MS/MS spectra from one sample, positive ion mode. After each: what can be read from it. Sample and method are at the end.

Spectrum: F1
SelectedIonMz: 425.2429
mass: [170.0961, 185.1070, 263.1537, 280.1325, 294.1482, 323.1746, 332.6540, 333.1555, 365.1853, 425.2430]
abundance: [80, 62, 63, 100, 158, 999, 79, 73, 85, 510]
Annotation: Likely formula C25H32N2O4 ([M+H]+, ion C25H33N2O4+). Elutes at 5.9 min.
Assigned peaks: 170.0961 C12H12N+ | 185.1070 C12H13N2+ | 263.1537 C18H19N2+ | 280.1325 C18H18NO2+ | 294.1482 C19H20NO2+ | 323.1746 C20H23N2O2+ | 365.1853 C22H25N2O3+ (loss of C3H8O) | 425.2430 C25H33N2O4+ (precursor)

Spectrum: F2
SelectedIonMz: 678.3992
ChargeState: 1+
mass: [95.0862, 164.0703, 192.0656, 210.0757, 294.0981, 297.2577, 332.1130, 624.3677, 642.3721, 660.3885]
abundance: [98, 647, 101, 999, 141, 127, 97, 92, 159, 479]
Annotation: Best ion formula, uncertain: C40H56NO8+. Elutes at 5.8 min.
Assigned peaks: 95.0862 C7H11+ | 164.0703 C9H10NO2+ | 192.0656 C10H10NO3+ | 210.0757 C10H12NO4+ | 297.2577 C22H33+ | 332.1130 C17H18NO6+ | 624.3677 C40H50NO5+ (loss of 3 H2O) | 660.3885 C40H54NO7+ (loss of H2O)

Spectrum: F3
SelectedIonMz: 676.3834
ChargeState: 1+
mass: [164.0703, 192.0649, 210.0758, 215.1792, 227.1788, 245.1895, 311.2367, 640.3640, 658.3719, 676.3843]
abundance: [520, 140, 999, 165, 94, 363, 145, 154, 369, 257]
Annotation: Best ion formula, uncertain: C40H54NO8+. Elutes at 5.9 min.
Assigned peaks: 164.0703 C9H10NO2+ | 192.0649 C10H10NO3+ | 210.0758 C10H12NO4+ | 215.1792 C16H23+ | 227.1788 C17H23+ | 245.1895 C17H25O+ | 311.2367 C22H31O+ | 640.3640 C40H50NO6+ (loss of 2 H2O) | 658.3719 C40H52NO7+ (loss of H2O) | 676.3843 C40H54NO8+ (precursor)

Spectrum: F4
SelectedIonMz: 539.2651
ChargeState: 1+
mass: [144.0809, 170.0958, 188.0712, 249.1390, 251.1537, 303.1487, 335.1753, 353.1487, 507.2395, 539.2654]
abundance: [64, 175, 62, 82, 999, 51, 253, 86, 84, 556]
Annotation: Likely formula C32H34N4O4 ([M+H]+, ion C32H35N4O4+). Elutes at 5.9 min.
Candidates for C32H34N4O4 [M+H]+, with the chance of each: CC=C1CN2CCc3c([nH]c4ccccc34)C2CC1C(C(=O)OC)C1NC(C(=O)O)Cc2c1[nH]c1ccccc21 (in silico) 0.15 | none of these 0.85
Assigned peaks: 144.0809 C10H10N+ | 170.0958 C12H12N+ | 188.0712 C11H10NO2+ | 249.1390 C17H17N2+ | 251.1537 C17H19N2+ | 303.1487 C20H19N2O+ | 335.1753 C21H23N2O2+ | 353.1487 C20H21N2O4+ | 507.2395 C31H31N4O3+ (loss of CH4O) | 539.2654 C32H35N4O4+ (precursor)

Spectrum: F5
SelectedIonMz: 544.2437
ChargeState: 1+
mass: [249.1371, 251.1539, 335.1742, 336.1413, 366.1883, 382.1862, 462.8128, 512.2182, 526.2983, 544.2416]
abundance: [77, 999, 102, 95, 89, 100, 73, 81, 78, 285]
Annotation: Likely formula C31H33N3O6 ([M+H]+, ion C31H34N3O6+). A better scan would help confirm this. Elutes at 5.6 min.
Assigned peaks: 251.1539 C17H19N2+ | 335.1742 C21H23N2O2+ | 512.2182 C30H30N3O5+ (loss of CH4O) | 544.2416 C31H34N3O6+ (precursor)

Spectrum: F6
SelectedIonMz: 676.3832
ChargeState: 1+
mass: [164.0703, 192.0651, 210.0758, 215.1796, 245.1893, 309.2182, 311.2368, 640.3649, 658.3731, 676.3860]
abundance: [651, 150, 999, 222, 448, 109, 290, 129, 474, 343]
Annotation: Best ion formula, uncertain: C40H54NO8+. Elutes at 5.8 min.
Assigned peaks: 164.0703 C9H10NO2+ | 192.0651 C10H10NO3+ | 210.0758 C10H12NO4+ | 215.1796 C16H23+ | 245.1893 C17H25O+ | 311.2368 C22H31O+ | 658.3731 C40H52NO7+ (loss of H2O) | 676.3860 C40H54NO8+ (precursor)

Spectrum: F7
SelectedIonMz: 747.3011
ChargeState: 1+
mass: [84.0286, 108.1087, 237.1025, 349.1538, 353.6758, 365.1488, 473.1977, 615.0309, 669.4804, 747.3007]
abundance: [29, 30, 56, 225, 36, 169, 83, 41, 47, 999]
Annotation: Candidate ion formulas, none certain: C29H51N2O20+, score 0.17. Elutes at 5.8 min.

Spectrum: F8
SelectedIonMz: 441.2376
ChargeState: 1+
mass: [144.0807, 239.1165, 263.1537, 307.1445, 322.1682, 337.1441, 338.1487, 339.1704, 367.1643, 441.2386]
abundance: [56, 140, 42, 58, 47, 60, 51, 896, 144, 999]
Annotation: Best ion formula, uncertain: C25H33N2O5+. Elutes at 5.8 min.
Assigned peaks: 144.0807 C10H10N+ | 263.1537 C18H19N2+ | 307.1445 C19H19N2O2+ | 339.1704 C20H23N2O3+ | 367.1643 C21H23N2O4+ (loss of C4H10O) | 441.2386 C25H33N2O5+ (precursor)

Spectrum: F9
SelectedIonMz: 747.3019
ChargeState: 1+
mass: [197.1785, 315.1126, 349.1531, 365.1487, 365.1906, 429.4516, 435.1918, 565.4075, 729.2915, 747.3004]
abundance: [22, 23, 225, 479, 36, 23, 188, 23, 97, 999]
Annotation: Candidate ion formulas, none certain: C39H47ClF3N2O7+, score 0.50; C38H47F3N2O8P+, score 0.50. Precursor loses H2O to 729.2915. Elutes at 5.7 min.

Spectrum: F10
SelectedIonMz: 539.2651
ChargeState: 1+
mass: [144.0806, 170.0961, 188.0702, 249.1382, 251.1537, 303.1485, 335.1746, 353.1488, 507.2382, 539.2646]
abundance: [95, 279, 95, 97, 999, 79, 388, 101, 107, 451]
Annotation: Likely formula C32H34N4O4 ([M+H]+, ion C32H35N4O4+). Elutes at 5.9 min.
Candidates for C32H34N4O4 [M+H]+, with the chance of each: CC=C1CN2CCc3c([nH]c4ccccc34)C2CC1C(C(=O)OC)C1NC(C(=O)O)Cc2c1[nH]c1ccccc21 (in silico) 0.15 | none of these 0.85
Assigned peaks: 144.0806 C10H10N+ | 170.0961 C12H12N+ | 188.0702 C11H10NO2+ | 249.1382 C17H17N2+ | 251.1537 C17H19N2+ | 303.1485 C20H19N2O+ | 335.1746 C21H23N2O2+ | 353.1488 C20H21N2O4+ | 507.2382 C31H31N4O3+ (loss of CH4O) | 539.2646 C32H35N4O4+ (precursor)

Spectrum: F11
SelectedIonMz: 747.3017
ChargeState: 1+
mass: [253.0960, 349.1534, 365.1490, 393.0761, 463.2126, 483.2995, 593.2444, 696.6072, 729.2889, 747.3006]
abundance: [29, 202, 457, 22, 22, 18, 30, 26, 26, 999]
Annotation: Candidate ion formulas, none certain: C42H43N4O9+, score 0.21. Elutes at 5.8 min.

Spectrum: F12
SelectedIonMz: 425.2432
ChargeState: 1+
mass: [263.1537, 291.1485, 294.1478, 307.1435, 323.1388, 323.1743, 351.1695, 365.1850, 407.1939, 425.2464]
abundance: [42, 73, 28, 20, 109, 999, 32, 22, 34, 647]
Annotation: Candidate ion formulas, none certain: C25H33N2O4+, score 0.88. The first would be C25H32N2O4 as [M+H]+. Assuming C25H33N2O4+: peaks explained: 323.1743 C20H23N2O2+, 323.1388 C19H19N2O3+, 291.1485 C19H19N2O+, 263.1537 C18H19N2+. Elutes at 5.8 min.

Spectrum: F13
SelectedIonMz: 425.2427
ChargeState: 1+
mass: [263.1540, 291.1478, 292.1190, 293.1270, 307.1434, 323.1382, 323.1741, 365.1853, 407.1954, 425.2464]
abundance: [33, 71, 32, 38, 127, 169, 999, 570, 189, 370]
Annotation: Likely formula C25H32N2O4 ([M+H]+, ion C25H33N2O4+). Elutes at 5.9 min.
Assigned peaks: 291.1478 C19H19N2O+ | 307.1434 C19H19N2O2+ | 323.1382 C19H19N2O3+ | 323.1741 C20H23N2O2+ | 365.1853 C22H25N2O3+ (loss of C3H8O) | 425.2464 C25H33N2O4+ (precursor)

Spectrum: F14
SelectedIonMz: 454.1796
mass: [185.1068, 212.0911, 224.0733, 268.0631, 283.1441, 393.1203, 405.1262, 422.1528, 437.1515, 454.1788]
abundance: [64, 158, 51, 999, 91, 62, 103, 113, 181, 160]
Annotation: Likely formula C24H27N3O4S ([M+H]+, ion C24H28N3O4S+). Elutes at 5.6 min.
Assigned peaks: 185.1068 C12H13N2+ | 212.0911 C10H14NO4+ | 224.0733 C11H14NO2S+ | 268.0631 C12H14NO4S+ | 283.1441 C17H19N2O2+ | 405.1262 C23H21N2O3S+ (loss of CH7NO) | 422.1528 C23H24N3O3S+ (loss of CH4O) | 437.1515 C24H25N2O4S+ (loss of NH3) | 454.1788 C24H28N3O4S+ (precursor)

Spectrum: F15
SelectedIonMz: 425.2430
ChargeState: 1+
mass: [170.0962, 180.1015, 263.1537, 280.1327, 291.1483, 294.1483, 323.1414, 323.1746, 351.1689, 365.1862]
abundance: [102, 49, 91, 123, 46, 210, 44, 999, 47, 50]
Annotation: Likely formula C25H32N2O4 ([M+H]+, ion C25H33N2O4+). Elutes at 6.0 min.
Assigned peaks: 170.0962 C12H12N+ | 180.1015 C10H14NO2+ | 263.1537 C18H19N2+ | 280.1327 C18H18NO2+ | 291.1483 C19H19N2O+ | 294.1483 C19H20NO2+ | 323.1746 C20H23N2O2+ | 351.1689 C21H23N2O3+ (loss of C4H10O) | 365.1862 C22H25N2O3+ (loss of C3H8O)

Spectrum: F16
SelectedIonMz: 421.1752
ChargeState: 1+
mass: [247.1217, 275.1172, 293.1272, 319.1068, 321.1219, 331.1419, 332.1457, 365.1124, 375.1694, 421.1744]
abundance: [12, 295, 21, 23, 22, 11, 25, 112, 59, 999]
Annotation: Likely formula C24H24N2O5 ([M+H]+, ion C24H25N2O5+). Elutes at 5.7 min.
Assigned peaks: 275.1172 C18H15N2O+ | 293.1272 C18H17N2O2+ | 319.1068 C19H15N2O3+ | 365.1124 C20H17N2O5+ (loss of C4H8) | 375.1694 C23H23N2O3+ (loss of CH2O2) | 421.1744 C24H25N2O5+ (precursor)

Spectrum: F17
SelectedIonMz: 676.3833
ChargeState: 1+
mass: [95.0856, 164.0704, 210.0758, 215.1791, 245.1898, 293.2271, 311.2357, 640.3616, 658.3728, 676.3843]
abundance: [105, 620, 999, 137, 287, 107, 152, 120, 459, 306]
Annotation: Best ion formula, uncertain: C40H54NO8+. Elutes at 6.0 min.
Assigned peaks: 95.0856 C7H11+ | 164.0704 C9H10NO2+ | 210.0758 C10H12NO4+ | 215.1791 C16H23+ | 245.1898 C17H25O+ | 311.2357 C22H31O+ | 640.3616 C40H50NO6+ (loss of 2 H2O) | 658.3728 C40H52NO7+ (loss of H2O) | 676.3843 C40H54NO8+ (precursor)

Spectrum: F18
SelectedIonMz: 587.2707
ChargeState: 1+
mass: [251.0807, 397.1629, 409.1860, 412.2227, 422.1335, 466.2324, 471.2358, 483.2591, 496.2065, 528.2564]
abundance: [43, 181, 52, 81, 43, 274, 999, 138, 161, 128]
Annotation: Candidate ion formulas, none certain: C29H39N4O9+, score 0.12. Precursor loses C3H9NO2 to 496.2065. Elutes at 5.7 min.

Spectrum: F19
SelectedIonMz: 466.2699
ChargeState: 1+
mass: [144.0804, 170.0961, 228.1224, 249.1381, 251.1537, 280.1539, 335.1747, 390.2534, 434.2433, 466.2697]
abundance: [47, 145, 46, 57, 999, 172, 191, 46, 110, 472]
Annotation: Likely formula C27H35N3O4 ([M+H]+, ion C27H36N3O4+). Elutes at 6.0 min.
Assigned peaks: 144.0804 C10H10N+ | 170.0961 C12H12N+ | 228.1224 C11H18NO4+ | 249.1381 C17H17N2+ | 251.1537 C17H19N2+ | 280.1539 C15H22NO4+ | 335.1747 C21H23N2O2+ | 390.2534 C25H32N3O+ (loss of C2H4O3) | 434.2433 C26H32N3O3+ (loss of CH4O) | 466.2697 C27H36N3O4+ (precursor)

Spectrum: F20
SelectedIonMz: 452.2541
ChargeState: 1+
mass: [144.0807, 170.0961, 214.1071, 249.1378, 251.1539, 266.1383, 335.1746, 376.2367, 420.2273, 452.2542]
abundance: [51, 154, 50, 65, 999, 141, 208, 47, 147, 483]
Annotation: Likely formula C26H33N3O4 ([M+H]+, ion C26H34N3O4+). Elutes at 5.6 min.
Assigned peaks: 144.0807 C10H10N+ | 170.0961 C12H12N+ | 214.1071 C10H16NO4+ | 249.1378 C17H17N2+ | 251.1539 C17H19N2+ | 266.1383 C14H20NO4+ | 335.1746 C21H23N2O2+ | 420.2273 C25H30N3O3+ (loss of CH4O) | 452.2542 C26H34N3O4+ (precursor)

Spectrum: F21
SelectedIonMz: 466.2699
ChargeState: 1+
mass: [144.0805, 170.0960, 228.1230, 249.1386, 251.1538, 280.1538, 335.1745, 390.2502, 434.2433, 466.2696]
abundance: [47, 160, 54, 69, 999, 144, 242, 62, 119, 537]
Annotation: Likely formula C27H35N3O4 ([M+H]+, ion C27H36N3O4+). Elutes at 5.9 min.
Assigned peaks: 144.0805 C10H10N+ | 170.0960 C12H12N+ | 228.1230 C11H18NO4+ | 249.1386 C17H17N2+ | 251.1538 C17H19N2+ | 280.1538 C15H22NO4+ | 335.1745 C21H23N2O2+ | 434.2433 C26H32N3O3+ (loss of CH4O) | 466.2696 C27H36N3O4+ (precursor)

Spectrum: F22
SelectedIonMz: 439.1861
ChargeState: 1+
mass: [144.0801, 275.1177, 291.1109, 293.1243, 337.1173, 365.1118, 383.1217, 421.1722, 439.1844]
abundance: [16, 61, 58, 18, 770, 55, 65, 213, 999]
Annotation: Best ion formula, uncertain: C24H27N2O6+. Elutes at 5.8 min.
Assigned peaks: 275.1177 C18H15N2O+ | 337.1173 C19H17N2O4+ | 365.1118 C20H17N2O5+ (loss of C4H10O) | 439.1844 C24H27N2O6+ (precursor)

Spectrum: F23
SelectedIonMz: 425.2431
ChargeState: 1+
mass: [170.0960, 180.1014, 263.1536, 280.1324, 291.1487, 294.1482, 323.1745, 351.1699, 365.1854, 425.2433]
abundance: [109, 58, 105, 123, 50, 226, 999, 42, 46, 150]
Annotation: Likely formula C25H32N2O4 ([M+H]+, ion C25H33N2O4+). Elutes at 6.0 min.
Assigned peaks: 170.0960 C12H12N+ | 180.1014 C10H14NO2+ | 263.1536 C18H19N2+ | 280.1324 C18H18NO2+ | 291.1487 C19H19N2O+ | 294.1482 C19H20NO2+ | 323.1745 C20H23N2O2+ | 351.1699 C21H23N2O3+ (loss of C4H10O) | 365.1854 C22H25N2O3+ (loss of C3H8O) | 425.2433 C25H33N2O4+ (precursor)

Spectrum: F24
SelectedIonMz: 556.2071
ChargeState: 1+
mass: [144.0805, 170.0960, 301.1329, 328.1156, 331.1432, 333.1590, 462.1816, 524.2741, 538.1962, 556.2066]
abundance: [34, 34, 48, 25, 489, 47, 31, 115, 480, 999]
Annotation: Likely formula C31H29N3O7 ([M+H]+, ion C31H30N3O7+). Elutes at 5.9 min.
Assigned peaks: 144.0805 C10H10N+ | 170.0960 C12H12N+ | 301.1329 C20H17N2O+ | 331.1432 C21H19N2O2+ | 333.1590 C21H21N2O2+ | 462.1816 C29H24N3O3+ (loss of C2H6O4) | 538.1962 C31H28N3O6+ (loss of H2O) | 556.2066 C31H30N3O7+ (precursor)

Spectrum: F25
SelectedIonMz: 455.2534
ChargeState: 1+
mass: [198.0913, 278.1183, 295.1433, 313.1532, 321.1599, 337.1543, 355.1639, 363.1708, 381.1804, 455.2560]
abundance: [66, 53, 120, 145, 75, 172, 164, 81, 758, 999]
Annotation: Likely formula C26H34N2O5 ([M+H]+, ion C26H35N2O5+). Elutes at 5.8 min.
Assigned peaks: 198.0913 C13H12NO+ | 295.1433 C18H19N2O2+ | 321.1599 C20H21N2O2+ | 337.1543 C20H21N2O3+ | 355.1639 C20H23N2O4+ | 381.1804 C22H25N2O4+ (loss of C4H10O) | 455.2560 C26H35N2O5+ (precursor)

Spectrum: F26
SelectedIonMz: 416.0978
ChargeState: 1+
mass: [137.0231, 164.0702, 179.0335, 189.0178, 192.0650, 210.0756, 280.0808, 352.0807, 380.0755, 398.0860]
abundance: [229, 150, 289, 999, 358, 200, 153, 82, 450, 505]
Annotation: Likely formula C20H17NO9 ([M+H]+, ion C20H18NO9+). Elutes at 5.6 min.
Assigned peaks: 137.0231 C7H5O3+ | 164.0702 C9H10NO2+ | 179.0335 C9H7O4+ | 192.0650 C10H10NO3+ | 210.0756 C10H12NO4+ | 280.0808 C13H14NO6+ | 352.0807 C19H14NO6+ (loss of CH2O2 + H2O) | 380.0755 C20H14NO7+ (loss of 2 H2O) | 398.0860 C20H16NO8+ (loss of H2O)

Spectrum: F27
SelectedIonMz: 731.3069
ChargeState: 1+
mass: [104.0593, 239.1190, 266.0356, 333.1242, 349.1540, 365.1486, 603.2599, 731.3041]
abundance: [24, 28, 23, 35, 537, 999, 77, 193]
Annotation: Best ion formula, uncertain: C42H43N4O8+. Elutes at 5.8 min.
Assigned peaks: 349.1540 C21H21N2O3+ | 365.1486 C21H21N2O4+ | 603.2599 C36H35N4O5+ | 731.3041 C42H43N4O8+ (precursor)

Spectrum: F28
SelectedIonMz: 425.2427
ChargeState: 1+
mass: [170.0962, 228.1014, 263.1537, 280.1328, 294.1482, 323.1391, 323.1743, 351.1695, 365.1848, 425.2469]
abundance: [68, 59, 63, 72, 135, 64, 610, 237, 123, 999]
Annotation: Candidate ion formulas, none certain: C25H33N2O4+, score 0.68. The first would be C25H32N2O4 as [M+H]+. Assuming C25H33N2O4+: peaks explained: 365.1848 C22H25N2O3+, 351.1695 C21H23N2O3+, 323.1743 C20H23N2O2+, 323.1391 C19H19N2O3+, 294.1482 C19H20NO2+, 280.1328 C18H18NO2+, 263.1537 C18H19N2+, 228.1014 C14H14NO2+, 170.0962 C12H12N+. Elutes at 5.9 min.

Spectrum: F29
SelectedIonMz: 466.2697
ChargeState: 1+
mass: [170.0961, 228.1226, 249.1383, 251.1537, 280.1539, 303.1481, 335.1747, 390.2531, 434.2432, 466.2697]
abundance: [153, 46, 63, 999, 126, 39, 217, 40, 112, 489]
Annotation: Likely formula C27H35N3O4 ([M+H]+, ion C27H36N3O4+). Elutes at 5.9 min.
Assigned peaks: 170.0961 C12H12N+ | 228.1226 C11H18NO4+ | 249.1383 C17H17N2+ | 251.1537 C17H19N2+ | 280.1539 C15H22NO4+ | 335.1747 C21H23N2O2+ | 390.2531 C25H32N3O+ (loss of C2H4O3) | 434.2432 C26H32N3O3+ (loss of CH4O) | 466.2697 C27H36N3O4+ (precursor)

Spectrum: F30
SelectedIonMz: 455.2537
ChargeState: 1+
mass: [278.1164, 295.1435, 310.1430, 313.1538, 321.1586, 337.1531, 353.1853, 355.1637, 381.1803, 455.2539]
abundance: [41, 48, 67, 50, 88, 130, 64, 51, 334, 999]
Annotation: Likely formula C26H34N2O5 ([M+H]+, ion C26H35N2O5+). A better scan would help confirm this. Elutes at 5.8 min.
Assigned peaks: 278.1164 C18H16NO2+ | 295.1435 C18H19N2O2+ | 310.1430 C19H20NO3+ | 313.1538 C18H21N2O3+ | 321.1586 C20H21N2O2+ | 353.1853 C21H25N2O3+ | 355.1637 C20H23N2O4+ | 381.1803 C22H25N2O4+ (loss of C4H10O) | 455.2539 C26H35N2O5+ (precursor)

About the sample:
Source: Phyla scaberrima
Acquired on: Orbitrap Fusion
This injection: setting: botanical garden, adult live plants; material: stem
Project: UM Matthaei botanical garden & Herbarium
Keywords: Plant peptides
